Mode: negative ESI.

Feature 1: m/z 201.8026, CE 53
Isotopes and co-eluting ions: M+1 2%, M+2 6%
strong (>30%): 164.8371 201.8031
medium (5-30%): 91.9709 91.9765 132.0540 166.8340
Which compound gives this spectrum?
Likely inorganic or metal-containing ion. RT = 9.4 min

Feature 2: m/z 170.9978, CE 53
strong (>30%): 96.9610 [HO4S- (C3H6O2 lost)] 170.9978 [C3H7O6S- (precursor)]
medium (5-30%): 59.0136 [C2H3O2- (CH4O4S lost)] 79.9577
weak (<5%): 90.9788 91.9760
What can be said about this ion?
Best ion formula, uncertain: C3H7O6S-. RT = 9.3 min

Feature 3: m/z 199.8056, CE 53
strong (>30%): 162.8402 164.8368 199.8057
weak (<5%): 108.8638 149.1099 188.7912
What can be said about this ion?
Likely inorganic or metal-containing ion. This scan alone may not settle the call. RT = 9.3 min

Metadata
Organism: Rattus norvegicus
Mass spectrometer: Thermo Q Exactive Orbitrap
Material: serum
Health: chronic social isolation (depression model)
Dose: 15 mg/kg/day
Treatment: fluoxetine
Time: 3 weeks treatment
Sample metadata: group: Chronic social isolation
Title: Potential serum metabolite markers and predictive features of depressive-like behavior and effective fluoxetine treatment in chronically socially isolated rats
